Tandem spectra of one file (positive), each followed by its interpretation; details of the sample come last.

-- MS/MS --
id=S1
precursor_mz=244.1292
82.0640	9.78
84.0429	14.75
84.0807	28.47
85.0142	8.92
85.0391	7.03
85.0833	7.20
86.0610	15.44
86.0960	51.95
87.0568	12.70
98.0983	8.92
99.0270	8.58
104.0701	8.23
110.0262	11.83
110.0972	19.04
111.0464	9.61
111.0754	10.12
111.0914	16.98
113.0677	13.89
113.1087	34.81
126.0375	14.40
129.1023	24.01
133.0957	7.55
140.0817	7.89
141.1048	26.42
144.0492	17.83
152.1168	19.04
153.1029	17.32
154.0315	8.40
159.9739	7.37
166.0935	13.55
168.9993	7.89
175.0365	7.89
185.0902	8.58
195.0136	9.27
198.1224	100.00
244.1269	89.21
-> Losses from the precursor: CH2O2 to 198.1224. Small ions: 153.1029 C8H13N2O+, 129.1023 C6H13N2O+, 111.0914 C6H11N2+, 110.0972 C7H12N+, 104.0701 C4H10NO2+, 86.0960 C5H12N+, 86.0610 C4H8NO+, 85.0391 C3H5N2O+, 84.0807 C5H10N+. Commonly read as 86.0960 (leucine or isoleucine immonium), 84.0807 (lysine or pipecolate immonium), though other structures fit. It comes off at 66 s.

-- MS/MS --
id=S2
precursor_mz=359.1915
84.0832	25.22
86.0614	51.95
86.0968	32.01 "C5H12N+"
87.0999	6.02
110.0705	18.82 "C5H8N3+"
129.1027	6.02 "C6H13N2O+"
136.1108	5.77
140.0343	5.90 "C6H6NO3+"
141.1046	8.03
143.1174	23.58 "C7H15N2O+"
147.0778	11.79
153.1044	6.15
155.9387	6.65
156.0467	6.40
157.1335	6.15 "C8H17N2O+"
166.0872	6.77
169.0963	14.05 "C8H13N2O2+"
173.0587	7.53 "C11H9O2+"
181.0612	6.02 "C8H9N2O3+"
187.1075	6.02 "C8H15N2O3+"
189.0869	100.00 "C7H13N2O4+"
189.1166	7.65
190.0856	17.19 "C11H12NO2+"
192.1104	6.02
195.1157	8.15
201.1286	9.78
225.0920	6.02
230.1136	13.93 "C9H16N3O4+"
231.0992	5.90
249.9554	6.15
266.0215	6.77
271.1423	6.15
273.0857	7.40
283.1714	6.02
303.2133	8.15
321.2122	6.02
-> C15H27N4O6+; most likely C15H26N4O6 as [M+H]+. No structure assigned. Class: Carboxylic acids and derivatives. A better scan would help confirm this. It comes off at 72 s.
Candidates for C15H26N4O6 [M+H]+, with the chance of each: 0.08 CC(C)CC(NC(=O)CN)C(=O)N1CC(O)CC1C(=O)NCC(=O)O (in silico) | 0.03 CCC(C)C(NC(=O)CN)C(=O)N1CC(O)CC1C(=O)NCC(=O)O (in silico) | 0.89 not listed

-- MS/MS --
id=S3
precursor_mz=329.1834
81.0337	13.38 "C5H5O+"
84.0804	56.35 "C5H10N+"
86.0968	21.36 "C5H12N+"
100.0218	15.26
100.0756	12.44 "C5H10NO+"
110.0728	17.83
112.0494	19.48
112.0893	20.19
115.0847	11.04
125.0720	14.78
127.0869	87.11 "C6H11N2O+"
129.1003	28.88
136.0594	11.27
154.0948	11.27
155.0812	100.00 "C7H11N2O2+"
155.1309	14.55
169.1053	11.27
169.1340	24.88 "C9H17N2O+"
170.1358	11.97
181.0994	11.27
196.9798	12.92
207.0069	11.97
212.1266	11.04 "C9H16N4O2+•"
217.9992	11.97
220.1278	11.51 "C8H18N3O4+"
224.0931	12.67
226.1532	13.38
237.1452	12.67 "C9H21N2O5+"
254.1513	18.77
256.1824	11.27
258.0342	15.72
263.1123	11.04 "C12H15N4O3+"
298.1847	11.74
299.2195	12.21
300.1758	13.38
308.8714	11.51
-> Ion formula probably C14H25N4O5+. A better scan would help confirm this. It comes off at 60 s.

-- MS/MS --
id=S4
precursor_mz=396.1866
87.0300	5.26
131.0571	7.82
164.1071	4.46 "C10H14NO+"
182.1178	14.73 "C10H16NO2+"
190.0709	4.07 "C7H12NO5+"
200.1289	64.94 "C10H18NO3+"
201.1324	8.67
210.1132	8.31 "C11H16NO3+"
218.1405	10.52
228.1219	23.18 "C11H18NO4+"
229.1260	5.82
246.1333	100.00 "C11H20NO5+"
247.1377	7.03
332.1699	10.31 "C15H26NO7+"
378.1755	5.46 "C16H28NO9+"
-> C16H30NO10+; most likely C16H29NO10 as [M+H]+. No structure assigned. It comes off at 55 s.

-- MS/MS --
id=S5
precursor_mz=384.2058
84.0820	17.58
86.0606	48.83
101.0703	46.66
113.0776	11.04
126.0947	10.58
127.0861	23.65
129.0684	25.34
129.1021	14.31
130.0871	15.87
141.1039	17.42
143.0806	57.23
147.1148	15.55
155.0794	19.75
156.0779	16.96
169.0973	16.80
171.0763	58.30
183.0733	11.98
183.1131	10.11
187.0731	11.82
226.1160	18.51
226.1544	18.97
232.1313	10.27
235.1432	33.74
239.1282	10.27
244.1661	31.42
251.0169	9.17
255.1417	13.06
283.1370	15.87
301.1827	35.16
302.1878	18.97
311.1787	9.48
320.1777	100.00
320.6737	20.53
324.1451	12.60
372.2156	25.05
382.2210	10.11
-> Small ions: 171.0763 C7H11N2O3+, 143.0806 C6H11N2O2+, 130.0871 C6H12NO2+, 101.0703 C4H9N2O+, 86.0606 C4H8NO+. It comes off at 59 s.

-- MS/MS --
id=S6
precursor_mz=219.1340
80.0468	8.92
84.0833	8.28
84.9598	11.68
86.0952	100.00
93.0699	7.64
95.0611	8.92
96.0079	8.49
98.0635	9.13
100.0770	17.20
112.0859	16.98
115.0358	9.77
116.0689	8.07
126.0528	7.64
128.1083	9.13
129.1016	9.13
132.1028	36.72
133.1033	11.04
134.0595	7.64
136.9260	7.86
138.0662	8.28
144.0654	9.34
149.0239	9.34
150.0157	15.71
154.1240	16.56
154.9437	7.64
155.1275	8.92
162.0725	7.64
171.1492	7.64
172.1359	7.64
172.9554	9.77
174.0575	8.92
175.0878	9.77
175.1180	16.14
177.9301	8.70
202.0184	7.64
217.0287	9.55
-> Ion formula probably C9H19N2O4+. It comes off at 61 s.

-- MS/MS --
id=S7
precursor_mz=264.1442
84.0434	6.23 "C4H6NO+"
84.0800	7.63 "C5H10N+"
85.0293	6.16 "C4H5O2+"
86.0957	14.83 "C5H12N+"
87.0320	18.05
87.1046	4.34
88.0393	12.81 "C3H6NO2+"
99.0435	4.20 "C5H7O2+"
100.0201	5.25
110.0722	8.82
120.0808	6.23 "C8H10N+"
126.0548	12.32 "C6H8NO2+"
126.0963	7.28
128.1061	9.31 "C7H14NO+"
129.1022	4.76
130.0499	5.46 "C5H8NO3+"
131.0583	28.98
132.0115	5.11
132.0643	10.22
134.0300	4.83
142.0346	10.08 "C2H8NO6+"
144.0652	17.98 "C6H10NO3+"
164.1034	5.46
167.0994	4.69
170.0300	4.34
172.9502	4.27
182.1163	18.05 "C10H16NO2+"
190.0713	4.34 "C7H12NO5+"
198.1140	4.34
200.1296	100.00
210.1094	6.72
216.1242	12.38 "C10H18NO4+"
218.1402	5.32
220.0688	4.34
228.1262	23.44
246.1336	19.38 "C11H20NO5+"
-> C11H22NO6+; most likely C11H21NO6 as [M+H]+. No structure assigned. It comes off at 57 s.
Candidates for C11H21NO6 [M+H]+, with the chance of each: 0.14 CCC(C)C(N)C(=O)C(=O)C(O)C(O)C(O)CO | 0.06 CC(C)CC(N)C(=O)C(=O)C(O)C(O)C(O)CO | 0.80 not listed

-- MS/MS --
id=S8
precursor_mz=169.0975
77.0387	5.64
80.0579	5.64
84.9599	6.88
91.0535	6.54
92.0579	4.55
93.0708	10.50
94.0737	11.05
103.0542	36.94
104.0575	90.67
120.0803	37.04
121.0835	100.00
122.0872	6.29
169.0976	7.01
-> Ion formula probably C8H13N2O2+. It comes off at 70 s.

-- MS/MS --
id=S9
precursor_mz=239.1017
84.0444	5.77 "C4H6NO+"
84.0809	29.44 "C5H10N+"
84.9622	8.17
91.0573	13.34
95.0490	9.97 "C6H7O+"
112.0385	20.91 "C5H6NO2+"
113.0906	7.21
115.0857	6.25 "C5H11N2O+"
116.9868	5.29
119.0499	25.83 "C8H7O+"
120.0790	9.14
120.9407	5.41
121.0658	7.09
122.0222	15.38
123.0425	24.63
124.0397	6.01 "C6H6NO2+"
127.0881	5.29
129.1023	10.10
130.0858	9.38 "C6H12NO2+"
136.0761	100.00 "C8H10NO+"
137.0771	8.53
140.0349	5.65 "C6H6NO3+"
145.0928	5.65
149.1083	5.77
162.1032	6.37
163.1215	6.61
165.0538	31.74 "C9H9O3+"
166.0569	9.38
170.9136	6.13
177.9188	6.37
180.9111	6.61
182.0828	16.47
199.0680	6.73
202.9334	6.49
218.1510	5.89
229.1866	5.65
-> Tentatively Gly-Tyr, NCC(=O)NC(Cc1ccc(O)cc1)C(=O)O or a related isomer (C11H14N2O4, [M+H]+). It comes off at 59 s.
Candidates for C11H14N2O4 [M+H]+, with the chance of each: 0.56 Gly-Tyr, NCC(=O)NC(Cc1ccc(O)cc1)C(=O)O | 0.44 not listed

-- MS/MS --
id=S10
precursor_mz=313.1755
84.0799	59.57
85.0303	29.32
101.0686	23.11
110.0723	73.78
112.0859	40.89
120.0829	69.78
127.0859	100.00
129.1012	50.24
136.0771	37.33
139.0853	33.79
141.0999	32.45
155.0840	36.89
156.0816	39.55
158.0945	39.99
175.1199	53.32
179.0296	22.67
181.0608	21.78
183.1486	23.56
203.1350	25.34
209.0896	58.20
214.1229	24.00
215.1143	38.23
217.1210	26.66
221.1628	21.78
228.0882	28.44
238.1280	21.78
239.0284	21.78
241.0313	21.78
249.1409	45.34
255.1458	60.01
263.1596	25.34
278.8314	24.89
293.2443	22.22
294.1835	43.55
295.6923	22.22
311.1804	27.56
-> Small ions: 156.0816 C11H10N+, 112.0859 C5H10N3+, 84.0799 C5H10N+. Commonly read as 84.0799 (lysine or pipecolate immonium), though other structures fit. It comes off at 58 s.

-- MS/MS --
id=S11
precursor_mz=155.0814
82.0651	59.03 "C5H8N+"
83.0709	6.95
85.0394	11.63 "C3H5N2O+"
98.0597	15.01 "C5H8NO+"
99.0917	11.97 "C5H11N2+"
110.0592	4.57 "C6H8NO+"
127.0867	45.90 "C6H11N2O+"
128.0319	3.11
153.1423	2.60
155.0821	100.00 "C7H11N2O2+ precursor"
-> [M+H]+ of C7H10N2O2; probably Cyclo-prolylglycine, O=C1NCC(=O)N2CCCC12 or a near isomer. It comes off at 55 s.
Candidates for C7H10N2O2 [M+H]+, with the chance of each: 0.79 Cyclo-prolylglycine, O=C1NCC(=O)N2CCCC12 | 0.08 3-prop-2-enylpiperazine-2,5-dione, C=CCC1NC(=O)CNC1=O | 0.13 not listed

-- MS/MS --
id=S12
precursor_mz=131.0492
77.0384	44.85 "C6H5+"
78.0399	5.76
81.0355	5.76
84.9603	11.21
90.9884	6.70
91.0564	6.08
95.0494	36.91
98.9756	4.98
103.0543	100.00 "C8H7+"
104.0553	7.32
105.0453	7.79
108.9879	7.32
120.9254	4.67
-> Ion formula C9H7O+; adduct and structure open. A better scan would help confirm this. It comes off at 64 s.

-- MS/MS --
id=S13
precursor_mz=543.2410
84.0443	15.62 "C4H6NO+"
102.0547	17.07 "C4H8NO2+"
110.0784	12.74
112.0493	15.62
136.0612	14.18
141.0972	10.34
143.0780	44.24
154.0484	11.06 "C5H6N4O2+•"
155.0820	17.31 "C7H11N2O2+"
171.0766	46.63 "C7H11N2O3+"
173.0582	11.78 "C9H7N3O+•"
186.1245	29.81 "C8H16N3O2+"
187.0714	17.07
187.1068	100.00 "C8H15N2O3+"
188.1208	12.74
193.0982	11.30 "C10H13N2O2+"
208.0021	11.78
225.0951	12.74
226.0260	12.74
226.1211	18.27
244.1320	34.86 "C15H18NO2+"
245.0788	17.31 "C10H9N6O2+"
246.1189	10.34 "C8H16N5O4+"
269.1628	10.58
282.1069	26.44
291.0936	11.30 "C9H15N4O7+"
302.1656	11.78
338.0977	10.58 "C14H16N3O7+"
354.1393	11.06
357.1799	85.60 "C20H25N2O4+"
358.1802	18.27
359.0892	12.50
361.1544	13.94 "C10H25N4O10+"
373.1726	22.84 "C15H25N4O7+"
379.0019	10.82
493.1220	11.30
-> C22H35N6O10+; most likely C22H34N6O10 as [M+H]+. No structure assigned. A better scan would help confirm this. It comes off at 59 s.

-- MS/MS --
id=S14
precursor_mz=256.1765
84.0810	5.15 "C5H10N+"
98.0601	20.10 "C5H8NO+"
124.1111	4.23 "C8H14N+"
125.0708	16.87 "C6H9N2O+"
127.0864	4.57 "C6H11N2O+"
152.1077	9.20 "C9H14NO+"
167.1174	24.18 "C9H15N2O+"
169.1330	23.01 "C9H17N2O+"
170.1378	5.38
194.1301	5.57
195.1133	100.00 "C10H15N2O2+"
196.1154	11.04
197.1286	28.32 "C10H17N2O2+"
198.1286	4.50
254.1603	12.45
256.1772	8.23 "C11H22N5O2+ precursor"
-> Ion formula probably C11H22N5O2+. It comes off at 59 s.
Candidates for C11H21N5O2 [M+H]+, with the chance of each: 0.16 CC(C)C1NC(=O)C(CCCNC(=N)N)NC1=O (in silico) | 0.84 not listed

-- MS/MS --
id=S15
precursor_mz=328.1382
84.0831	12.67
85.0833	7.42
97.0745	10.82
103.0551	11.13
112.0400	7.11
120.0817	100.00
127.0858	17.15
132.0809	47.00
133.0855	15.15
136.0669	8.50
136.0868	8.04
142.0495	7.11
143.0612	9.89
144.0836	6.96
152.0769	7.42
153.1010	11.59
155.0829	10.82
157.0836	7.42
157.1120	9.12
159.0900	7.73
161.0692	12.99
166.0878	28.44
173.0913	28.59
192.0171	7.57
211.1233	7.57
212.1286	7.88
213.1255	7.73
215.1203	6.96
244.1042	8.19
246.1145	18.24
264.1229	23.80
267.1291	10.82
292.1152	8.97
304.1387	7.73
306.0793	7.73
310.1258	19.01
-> Ion formula C15H22NO7+; adduct and structure open. A better scan would help confirm this. It comes off at 68 s.

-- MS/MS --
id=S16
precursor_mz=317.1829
84.0448	42.75 "C4H6NO+"
84.0806	17.02 "C5H10N+"
86.0968	77.39 "C5H12N+"
95.0097	9.86
108.0519	9.67
110.0748	17.21
114.0544	10.06 "C5H8NO2+"
116.0319	17.21
117.0639	9.48
120.0810	27.66 "C8H10N+"
122.0243	9.86 "C6H4NO2+"
128.1056	12.19
129.1022	26.88 "C6H13N2O+"
130.0502	21.67 "C5H8NO3+"
135.0289	14.50 "C4H7O5+"
143.1170	100.00 "C7H15N2O+"
152.0578	24.38 "C7H8N2O2+•"
159.0743	11.80
170.0451	17.21 "C7H8NO4+"
171.1107	22.05
174.0208	9.67
179.0635	10.64
183.1125	13.73 "C9H15N2O2+"
189.0863	10.25 "C7H13N2O4+"
195.0866	16.25
198.1169	10.06
203.0970	14.12
204.0957	9.67
208.0669	9.86
215.0524	10.83 "C7H9N3O5+•"
216.1208	17.60
217.1183	15.28 "C9H17N2O4+"
239.7505	11.60
266.9165	9.67
269.1430	9.48
281.0969	10.64
-> C13H25N4O5+; most likely C13H24N4O5 as [M+H]+. No structure assigned. A better scan would help confirm this. It comes off at 69 s.
Candidates for C13H24N4O5 [M+H]+, with the chance of each: 0.12 Gly-Leu-Gln, CC(C)CC(NC(=O)CN)C(=O)NC(CCC(N)=O)C(=O)O | 0.09 Gly-Ile-Gln, CCC(C)C(NC(=O)CN)C(=O)NC(CCC(N)=O)C(=O)O | 0.79 not listed

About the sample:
MS platform: maXis
Study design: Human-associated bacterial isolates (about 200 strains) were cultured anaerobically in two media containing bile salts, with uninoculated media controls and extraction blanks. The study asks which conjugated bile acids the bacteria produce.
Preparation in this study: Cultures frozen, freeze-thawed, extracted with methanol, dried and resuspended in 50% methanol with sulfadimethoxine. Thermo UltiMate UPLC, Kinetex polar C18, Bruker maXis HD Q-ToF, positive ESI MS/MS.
Time: 72 h anaerobic incubation
Method: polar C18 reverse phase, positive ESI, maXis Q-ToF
Strain: Bacteroides sp. 2_1_16
Medium: fecal culture medium with bile salts
Extract: methanol
Run type: medium control
Data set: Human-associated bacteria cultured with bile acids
